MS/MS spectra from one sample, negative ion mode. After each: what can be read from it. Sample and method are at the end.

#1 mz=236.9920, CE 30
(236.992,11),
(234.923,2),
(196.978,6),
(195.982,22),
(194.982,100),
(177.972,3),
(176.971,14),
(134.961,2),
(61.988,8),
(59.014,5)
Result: Reads as inorganic or metal-containing ion. Confidence 0.80. Eluted at 547 s.

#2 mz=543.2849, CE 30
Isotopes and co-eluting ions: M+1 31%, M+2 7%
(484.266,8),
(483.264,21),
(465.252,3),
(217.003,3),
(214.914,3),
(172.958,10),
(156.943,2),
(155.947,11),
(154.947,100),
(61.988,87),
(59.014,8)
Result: Losses from the precursor: C2H4O2 to 483.264. Low-mass fragments fit 59.014 C2H3O2-. Eluted at 547 s.

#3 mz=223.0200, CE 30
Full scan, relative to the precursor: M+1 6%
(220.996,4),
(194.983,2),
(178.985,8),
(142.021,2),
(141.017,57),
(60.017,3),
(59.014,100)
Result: Likely salt cluster ion: C6H9O6Na2-. Confidence 0.97. Eluted at 547 s.

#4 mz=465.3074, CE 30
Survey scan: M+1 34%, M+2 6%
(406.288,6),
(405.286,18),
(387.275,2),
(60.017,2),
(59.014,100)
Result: Losses from the precursor: C2H4O2 to 405.286. Tentative formulas, best first: C23H45O9-, score 0.88. If C23H45O9-: peaks explained: 405.286 C21H41O7-, 59.014 C2H3O2-. Eluted at 548 s.

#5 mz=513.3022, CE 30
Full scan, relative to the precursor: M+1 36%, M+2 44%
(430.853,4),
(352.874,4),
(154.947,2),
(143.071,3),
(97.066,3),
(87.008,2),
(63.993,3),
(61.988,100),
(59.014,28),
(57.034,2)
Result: Low-mass fragments fit 59.014 C2H3O2-. Tentative formulas, best first: C22H45N2O11-, score 0.34. Eluted at 548 s.

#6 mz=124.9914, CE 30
(124.991,63) C2H5O4S- (precursor),
(96.960,100) HO4S- hydrogen sulfate,
(79.957,2),
(68.996,4),
(59.014,9) C2H3O2- loss of H2O2S
Result: [M-H]- of C2H6O4S, probably Ethyl sulfate, CCOS(=O)(=O)O. Confidence 0.88. Eluted at 548 s.
Candidates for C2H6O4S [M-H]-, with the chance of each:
  Ethyl sulfate, CCOS(=O)(=O)O: 0.88
  not listed: 0.12

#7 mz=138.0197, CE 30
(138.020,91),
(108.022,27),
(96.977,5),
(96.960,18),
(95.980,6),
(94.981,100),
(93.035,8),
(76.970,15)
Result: Composition C6H4NO3-; not identified further. Some main peaks are unassigned, so the spectrum may be mixed. Eluted at 548 s.

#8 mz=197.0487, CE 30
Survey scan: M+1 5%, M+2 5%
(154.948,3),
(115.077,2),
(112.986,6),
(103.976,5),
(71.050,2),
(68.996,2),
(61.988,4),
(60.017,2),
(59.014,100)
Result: Low-mass fragments fit 59.014 C2H3O2-. Tentative formulas, best first: C6H13O5S-, score 0.88. The first would be C6H14O5S as [M-H]-. Eluted at 549 s.

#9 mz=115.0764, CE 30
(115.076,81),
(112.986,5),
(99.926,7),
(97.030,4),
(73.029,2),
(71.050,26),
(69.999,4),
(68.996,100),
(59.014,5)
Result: Ion C6H11O2-, likely [M-H]- of C6H12O2; structure open. Eluted at 549 s.

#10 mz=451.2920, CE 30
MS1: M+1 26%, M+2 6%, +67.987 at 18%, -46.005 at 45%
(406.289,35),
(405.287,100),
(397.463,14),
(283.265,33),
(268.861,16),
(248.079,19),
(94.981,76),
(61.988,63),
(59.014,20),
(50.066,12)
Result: Losses from the precursor: CH2O2 to 405.287. Low-mass fragments fit 59.014 C2H3O2-. Eluted at 550 s.

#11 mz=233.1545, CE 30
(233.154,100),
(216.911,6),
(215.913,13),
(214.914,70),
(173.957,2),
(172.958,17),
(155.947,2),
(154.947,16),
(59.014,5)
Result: Reads as inorganic or metal-containing ion. Confidence 0.80. The spectrum may be mixed. Eluted at 550 s.

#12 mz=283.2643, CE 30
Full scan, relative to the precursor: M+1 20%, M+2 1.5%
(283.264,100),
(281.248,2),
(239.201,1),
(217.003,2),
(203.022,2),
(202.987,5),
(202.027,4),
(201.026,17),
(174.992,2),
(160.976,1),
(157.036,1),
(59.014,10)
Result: Ion C18H35O2-, likely [M-H]- of C18H36O2; structure open. Eluted at 551 s.

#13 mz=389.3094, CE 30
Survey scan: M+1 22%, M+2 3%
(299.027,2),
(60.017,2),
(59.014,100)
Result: Low-mass fragments fit 59.014 C2H3O2-. Tentative formulas, best first: C22H45O3S-, score 0.44. Eluted at 551 s.

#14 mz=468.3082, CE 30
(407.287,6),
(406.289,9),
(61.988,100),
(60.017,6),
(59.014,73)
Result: Low-mass fragments fit 59.014 C2H3O2-. Tentative formulas, best first: C24H42N3O6-, score 0.54; C22H47NO7P-, score 0.21. The spectrum may be mixed. Eluted at 551 s.

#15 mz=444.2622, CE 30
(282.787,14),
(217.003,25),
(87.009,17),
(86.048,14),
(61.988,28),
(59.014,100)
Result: Low-mass fragments fit 87.009 C3H3O3-, 59.014 C2H3O2-. Eluted at 551 s.

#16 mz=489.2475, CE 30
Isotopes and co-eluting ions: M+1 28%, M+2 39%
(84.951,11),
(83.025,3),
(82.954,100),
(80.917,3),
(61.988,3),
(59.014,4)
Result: Tentative formulas, best first: C21H42ClO10-, score 0.13. Eluted at 552 s.

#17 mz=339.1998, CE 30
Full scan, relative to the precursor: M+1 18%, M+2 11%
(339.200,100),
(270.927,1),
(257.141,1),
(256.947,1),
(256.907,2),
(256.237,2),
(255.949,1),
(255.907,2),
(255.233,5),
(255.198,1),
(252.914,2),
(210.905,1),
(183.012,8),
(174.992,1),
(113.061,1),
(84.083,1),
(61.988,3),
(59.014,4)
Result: Best ion formula, uncertain: C19H31O3S-. Eluted at 552 s.

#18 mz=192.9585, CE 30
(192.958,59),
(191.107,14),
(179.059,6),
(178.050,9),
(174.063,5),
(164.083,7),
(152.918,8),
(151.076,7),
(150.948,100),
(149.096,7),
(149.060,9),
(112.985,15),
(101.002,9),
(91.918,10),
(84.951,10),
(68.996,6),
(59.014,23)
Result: Likely calcium adduct ion: CaC4H6O4Cl-. Confidence 0.50. Eluted at 552 s.

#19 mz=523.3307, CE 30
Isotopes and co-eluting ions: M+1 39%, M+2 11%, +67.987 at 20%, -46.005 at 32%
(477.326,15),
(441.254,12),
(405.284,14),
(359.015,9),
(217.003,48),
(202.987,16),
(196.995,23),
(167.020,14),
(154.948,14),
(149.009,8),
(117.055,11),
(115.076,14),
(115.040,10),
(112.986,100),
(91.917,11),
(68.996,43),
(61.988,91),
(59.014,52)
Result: Losses from the precursor: CH2O2 to 477.326. Low-mass fragments fit 117.055 C5H9O3-, 115.076 C6H11O2-, 115.040 C5H7O3-, 59.014 C2H3O2-. Eluted at 553 s.

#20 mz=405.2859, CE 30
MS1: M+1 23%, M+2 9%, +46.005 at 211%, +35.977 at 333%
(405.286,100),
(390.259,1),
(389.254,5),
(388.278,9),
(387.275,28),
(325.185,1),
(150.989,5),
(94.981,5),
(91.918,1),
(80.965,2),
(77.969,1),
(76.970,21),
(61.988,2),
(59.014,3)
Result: Losses from the precursor: H2O to 387.275. Low-mass fragments fit 59.014 C2H3O2-. Eluted at 554 s.

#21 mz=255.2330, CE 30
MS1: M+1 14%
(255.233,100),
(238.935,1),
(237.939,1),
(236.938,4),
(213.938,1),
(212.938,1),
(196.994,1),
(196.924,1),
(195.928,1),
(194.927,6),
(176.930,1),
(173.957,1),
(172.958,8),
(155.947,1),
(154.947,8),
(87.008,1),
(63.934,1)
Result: Composition C16H31O2-; not identified further. Eluted at 554 s.

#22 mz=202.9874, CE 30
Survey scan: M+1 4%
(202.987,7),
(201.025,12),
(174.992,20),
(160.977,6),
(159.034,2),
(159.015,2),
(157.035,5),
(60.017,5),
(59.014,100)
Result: Losses from the precursor: CO to 174.992. Low-mass fragments fit 59.014 C2H3O2-. Tentative formulas, best first: C3H9O6P2-, score 0.19. Eluted at 554 s.

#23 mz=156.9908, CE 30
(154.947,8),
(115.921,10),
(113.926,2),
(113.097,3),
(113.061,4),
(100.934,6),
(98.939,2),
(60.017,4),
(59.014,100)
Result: Losses from the precursor: H3PO4 to 59.014. Low-mass fragments fit 59.014 C2H3O2-. The spectrum may be mixed. Eluted at 555 s.

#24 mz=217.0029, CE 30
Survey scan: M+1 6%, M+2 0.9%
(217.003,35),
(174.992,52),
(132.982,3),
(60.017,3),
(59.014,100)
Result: Losses from the precursor: C2H2O to 174.992. Low-mass fragments fit 59.014 C2H3O2-. Eluted at 556 s.

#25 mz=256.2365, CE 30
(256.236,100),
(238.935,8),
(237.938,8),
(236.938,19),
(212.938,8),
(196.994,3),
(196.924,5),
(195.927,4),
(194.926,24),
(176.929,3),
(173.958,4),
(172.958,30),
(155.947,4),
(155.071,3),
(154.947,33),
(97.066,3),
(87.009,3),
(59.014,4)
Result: Composition C16H31O2-; not identified further. What was isolated is the M+1 isotope of that ion. Eluted at 556 s.

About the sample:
MS platform: Thermo Q Exactive Orbitrap
Run type: blank
Title: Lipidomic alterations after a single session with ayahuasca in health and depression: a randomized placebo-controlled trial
